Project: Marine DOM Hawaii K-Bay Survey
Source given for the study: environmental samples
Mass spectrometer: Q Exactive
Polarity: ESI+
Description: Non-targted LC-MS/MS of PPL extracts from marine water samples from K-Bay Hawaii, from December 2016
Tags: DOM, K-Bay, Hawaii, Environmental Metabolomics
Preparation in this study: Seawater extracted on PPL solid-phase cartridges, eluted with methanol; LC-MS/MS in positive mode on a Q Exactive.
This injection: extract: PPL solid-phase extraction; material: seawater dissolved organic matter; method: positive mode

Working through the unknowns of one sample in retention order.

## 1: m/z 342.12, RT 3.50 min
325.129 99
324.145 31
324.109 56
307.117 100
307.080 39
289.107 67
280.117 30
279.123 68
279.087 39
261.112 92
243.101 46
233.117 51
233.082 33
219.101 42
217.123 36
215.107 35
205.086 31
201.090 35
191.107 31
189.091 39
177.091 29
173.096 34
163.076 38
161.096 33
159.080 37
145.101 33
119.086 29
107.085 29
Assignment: Small ions: 145.101 C11H13+, 119.086 C9H11+, 107.085 C8H11+.

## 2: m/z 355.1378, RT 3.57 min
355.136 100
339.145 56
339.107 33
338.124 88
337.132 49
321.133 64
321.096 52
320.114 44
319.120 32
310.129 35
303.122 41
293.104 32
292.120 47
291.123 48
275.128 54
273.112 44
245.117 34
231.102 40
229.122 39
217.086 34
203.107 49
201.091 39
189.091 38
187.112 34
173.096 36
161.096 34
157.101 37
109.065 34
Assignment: Likely metal adduct ion.

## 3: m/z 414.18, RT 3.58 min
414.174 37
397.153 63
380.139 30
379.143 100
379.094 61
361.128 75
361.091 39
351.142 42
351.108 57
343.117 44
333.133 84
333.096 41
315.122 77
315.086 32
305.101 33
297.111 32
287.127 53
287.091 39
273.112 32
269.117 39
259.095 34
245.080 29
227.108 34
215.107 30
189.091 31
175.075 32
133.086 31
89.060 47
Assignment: Likely metal adduct ion.

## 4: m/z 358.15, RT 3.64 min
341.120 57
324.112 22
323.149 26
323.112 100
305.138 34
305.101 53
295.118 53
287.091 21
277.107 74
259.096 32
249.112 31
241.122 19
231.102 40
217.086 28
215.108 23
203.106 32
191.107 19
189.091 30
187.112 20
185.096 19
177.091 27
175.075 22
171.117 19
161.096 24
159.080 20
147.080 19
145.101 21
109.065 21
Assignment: Small ions: 145.101 C11H13+.

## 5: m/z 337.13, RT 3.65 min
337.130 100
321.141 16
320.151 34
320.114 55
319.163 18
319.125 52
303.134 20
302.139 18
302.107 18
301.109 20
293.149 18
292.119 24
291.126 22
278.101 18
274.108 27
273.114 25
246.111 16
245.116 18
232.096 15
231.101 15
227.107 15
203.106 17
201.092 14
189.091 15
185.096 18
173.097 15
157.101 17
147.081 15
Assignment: Small ions: 157.101 C12H13+.

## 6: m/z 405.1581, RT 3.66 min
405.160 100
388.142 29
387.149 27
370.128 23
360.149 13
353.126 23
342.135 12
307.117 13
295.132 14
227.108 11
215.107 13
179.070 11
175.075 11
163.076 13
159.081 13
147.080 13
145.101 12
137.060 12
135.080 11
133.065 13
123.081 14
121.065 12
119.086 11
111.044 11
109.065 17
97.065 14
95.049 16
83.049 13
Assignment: Small ions: 145.101 C11H13+, 121.065 C8H9O+, 119.086 C9H11+, 83.049 C5H7O+.

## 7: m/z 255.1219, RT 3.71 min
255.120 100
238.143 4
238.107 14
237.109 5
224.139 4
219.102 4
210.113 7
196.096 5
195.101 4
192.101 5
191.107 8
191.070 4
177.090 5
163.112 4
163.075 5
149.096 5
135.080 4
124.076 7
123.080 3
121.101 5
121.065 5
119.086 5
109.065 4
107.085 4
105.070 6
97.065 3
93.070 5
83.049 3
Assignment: Small ions: 124.076 C7H10NO+, 121.101 C9H13+, 119.086 C9H11+, 107.085 C8H11+, 105.070 C8H9+, 93.070 C7H9+.

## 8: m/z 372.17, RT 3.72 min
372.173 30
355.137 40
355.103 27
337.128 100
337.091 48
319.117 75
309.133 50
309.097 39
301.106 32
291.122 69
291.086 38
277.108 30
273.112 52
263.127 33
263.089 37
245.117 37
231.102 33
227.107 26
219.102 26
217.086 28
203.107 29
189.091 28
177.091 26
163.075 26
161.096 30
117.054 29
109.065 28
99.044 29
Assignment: Likely metal adduct ion.

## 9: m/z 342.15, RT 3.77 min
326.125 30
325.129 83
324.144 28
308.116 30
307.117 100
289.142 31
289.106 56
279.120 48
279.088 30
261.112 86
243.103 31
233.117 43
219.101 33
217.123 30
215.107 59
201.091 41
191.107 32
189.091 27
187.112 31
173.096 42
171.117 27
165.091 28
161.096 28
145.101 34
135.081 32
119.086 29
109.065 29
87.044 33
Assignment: Small ions: 171.117 C13H15+, 145.101 C11H13+, 135.081 C9H11O+, 119.086 C9H11+, 87.044 C4H7O2+.

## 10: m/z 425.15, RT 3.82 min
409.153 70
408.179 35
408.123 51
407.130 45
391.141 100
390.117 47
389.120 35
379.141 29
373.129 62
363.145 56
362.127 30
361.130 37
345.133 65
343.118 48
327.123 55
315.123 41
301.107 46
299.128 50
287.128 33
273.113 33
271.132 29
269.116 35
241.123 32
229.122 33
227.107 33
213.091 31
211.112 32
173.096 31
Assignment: Unknown.

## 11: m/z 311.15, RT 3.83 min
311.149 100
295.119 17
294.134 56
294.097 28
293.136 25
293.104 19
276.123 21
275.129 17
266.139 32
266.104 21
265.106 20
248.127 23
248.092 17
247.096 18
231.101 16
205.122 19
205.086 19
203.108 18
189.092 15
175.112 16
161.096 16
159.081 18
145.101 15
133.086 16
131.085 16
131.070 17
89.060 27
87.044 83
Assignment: Small ions: 145.101 C11H13+, 133.086 C6H13O3+, 131.085 C10H11+, 89.060 C4H9O2+, 87.044 C4H7O2+. Commonly read as 133.086 (polyethylene glycol unit), 89.060 (polyethylene glycol unit), though other structures fit.

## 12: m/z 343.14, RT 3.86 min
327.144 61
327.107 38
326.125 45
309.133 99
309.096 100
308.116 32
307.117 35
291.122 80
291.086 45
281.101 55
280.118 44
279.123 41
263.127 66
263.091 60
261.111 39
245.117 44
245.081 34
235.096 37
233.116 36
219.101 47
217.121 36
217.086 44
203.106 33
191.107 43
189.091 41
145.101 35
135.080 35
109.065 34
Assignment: Reads as calcium adduct ion (CaC10H27N2O8+).

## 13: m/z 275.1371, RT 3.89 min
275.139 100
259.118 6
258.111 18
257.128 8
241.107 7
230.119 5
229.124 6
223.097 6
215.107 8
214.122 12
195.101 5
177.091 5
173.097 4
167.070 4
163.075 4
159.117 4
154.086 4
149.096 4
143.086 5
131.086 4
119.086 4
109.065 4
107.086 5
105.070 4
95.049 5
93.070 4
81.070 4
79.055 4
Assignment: Small ions: 131.086 C10H11+, 119.086 C9H11+, 107.086 C8H11+, 105.070 C8H9+, 93.070 C7H9+, 81.070 C6H9+, 79.055 C6H7+.

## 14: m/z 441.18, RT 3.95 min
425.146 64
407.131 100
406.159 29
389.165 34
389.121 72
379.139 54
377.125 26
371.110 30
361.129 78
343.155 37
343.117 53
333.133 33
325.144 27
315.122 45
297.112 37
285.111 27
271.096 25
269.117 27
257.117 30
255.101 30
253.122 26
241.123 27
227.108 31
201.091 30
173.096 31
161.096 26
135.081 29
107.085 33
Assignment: Small ions: 107.085 C8H11+.

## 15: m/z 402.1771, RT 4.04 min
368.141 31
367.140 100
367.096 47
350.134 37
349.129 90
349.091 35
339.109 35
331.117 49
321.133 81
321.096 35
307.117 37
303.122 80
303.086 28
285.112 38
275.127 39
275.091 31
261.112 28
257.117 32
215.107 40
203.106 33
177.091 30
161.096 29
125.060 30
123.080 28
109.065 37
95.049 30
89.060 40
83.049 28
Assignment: Likely metal adduct ion.
